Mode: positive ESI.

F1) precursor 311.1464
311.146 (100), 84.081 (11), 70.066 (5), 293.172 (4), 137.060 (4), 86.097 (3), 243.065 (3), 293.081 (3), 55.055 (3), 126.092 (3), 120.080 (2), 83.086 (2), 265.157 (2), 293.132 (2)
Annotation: Fragments with one fitting formula: 126.092 C7H12NO+, 120.080 C8H10N+, 86.097 C5H12N+, 84.081 C5H10N+, 83.086 C6H11+, 70.066 C4H8N+, 55.055 C4H7+. RT = 2.8 min

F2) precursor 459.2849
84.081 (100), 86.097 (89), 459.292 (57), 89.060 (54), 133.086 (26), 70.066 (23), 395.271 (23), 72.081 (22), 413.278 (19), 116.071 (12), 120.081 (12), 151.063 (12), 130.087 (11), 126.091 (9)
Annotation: Losses from the precursor: CH2O2 + H2O to 395.271. Fragments with one fitting formula: 133.086 C6H13O3+, 130.087 C6H12NO2+, 120.081 C8H10N+, 116.071 C5H10NO2+, 89.060 C4H9O2+, 86.097 C5H12N+, 84.081 C5H10N+, 72.081 C4H10N+, 70.066 C4H8N+. RT = 2.9 min

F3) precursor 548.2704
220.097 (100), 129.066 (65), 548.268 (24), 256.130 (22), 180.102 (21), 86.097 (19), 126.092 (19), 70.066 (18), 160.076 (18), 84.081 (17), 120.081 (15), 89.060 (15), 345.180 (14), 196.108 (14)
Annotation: Candidate ion formulas, none certain: C26H38N5O8+ 0.09. Fragments with one fitting formula: 129.066 C5H9N2O2+, 126.092 C7H12NO+, 120.081 C8H10N+, 89.060 C4H9O2+, 86.097 C5H12N+, 84.081 C5H10N+, 70.066 C4H8N+. RT = 3.0 min

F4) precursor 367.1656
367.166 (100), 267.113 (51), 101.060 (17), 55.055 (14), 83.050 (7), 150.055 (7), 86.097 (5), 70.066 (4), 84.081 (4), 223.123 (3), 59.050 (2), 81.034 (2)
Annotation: Candidate ion formulas, none certain: C21H23N2O4+ 0.27. Fragments with one fitting formula: 101.060 C5H9O2+, 86.097 C5H12N+, 84.081 C5H10N+, 83.050 C5H7O+, 70.066 C4H8N+. RT = 2.8 min

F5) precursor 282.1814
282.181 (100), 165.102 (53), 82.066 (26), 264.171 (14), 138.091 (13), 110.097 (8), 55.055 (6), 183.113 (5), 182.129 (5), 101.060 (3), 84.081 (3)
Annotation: Candidate ion formulas, none certain: C14H24N3O3+ 0.87. Top candidate: [M+H]+ of C14H23N3O3. Under C14H24N3O3+: peaks explained: 264.171 C14H22N3O2+, 183.113 C9H15N2O2+, 182.129 C9H16N3O+, 165.102 C9H13N2O+, 138.091 C8H12NO+, 110.097 C7H12N+, 101.060 C5H9O2+, 84.081 C5H10N+, 82.066 C5H8N+, 55.055 C4H7+. Losses from the precursor: H2O to 264.171. RT = 2.8 min

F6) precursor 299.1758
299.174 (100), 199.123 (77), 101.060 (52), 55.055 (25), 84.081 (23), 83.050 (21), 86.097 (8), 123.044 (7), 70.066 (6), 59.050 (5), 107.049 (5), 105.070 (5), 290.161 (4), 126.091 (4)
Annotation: Fragments with one fitting formula: 123.044 C7H7O2+, 107.049 C7H7O+, 105.070 C8H9+, 101.060 C5H9O2+, 86.097 C5H12N+, 84.081 C5H10N+, 83.050 C5H7O+, 70.066 C4H8N+, 59.050 C3H7O+. RT = 2.8 min

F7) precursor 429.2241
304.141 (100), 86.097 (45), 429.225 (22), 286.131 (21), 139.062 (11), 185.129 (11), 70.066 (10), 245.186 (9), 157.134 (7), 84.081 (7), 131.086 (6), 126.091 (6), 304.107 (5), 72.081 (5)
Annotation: Candidate ion formulas, none certain: C21H29N6O4+ 0.18. Fragments with one fitting formula: 157.134 C8H17N2O+, 139.062 C5H7N4O+, 131.086 C10H11+, 126.091 C7H12NO+, 86.097 C5H12N+, 84.081 C5H10N+, 72.081 C4H10N+, 70.066 C4H8N+. RT = 3.0 min

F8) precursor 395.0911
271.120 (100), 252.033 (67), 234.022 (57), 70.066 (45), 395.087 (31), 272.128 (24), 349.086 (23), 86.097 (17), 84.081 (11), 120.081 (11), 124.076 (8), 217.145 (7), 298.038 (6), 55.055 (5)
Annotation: Candidate ion formulas, none certain: C17H19N2O7S+ 0.52. Top candidate: [M+H]+ of C17H18N2O7S. Under C17H19N2O7S+: fragments: 349.086 C16H17N2O5S+, 298.038 C12H12NO6S+, 272.128 C16H18NO3+, 252.033 C11H10NO4S+, 234.022 C11H8NO3S+, 124.076 C7H10NO+, 120.081 C8H10N+, 86.097 C5H12N+, 84.081 C5H10N+, 70.066 C4H8N+, 55.055 C4H7+. Losses from the precursor: CH2O2 to 349.086. RT = 2.9 min

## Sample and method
Organism or sample type: Homo sapiens
Instrument: Q Exactive
Sample metadata: time: visit T2; extract: methanol-water (1:1); method: C18 reverse phase, ESI positive, Q Exactive; material: feces; clinical group: rheumatoid arthritis; treatment: anti-inflammatory diet
Project: Pilot Anti-inflammatory Diet in Rheumatoid Arthritis Patients with Active Disease
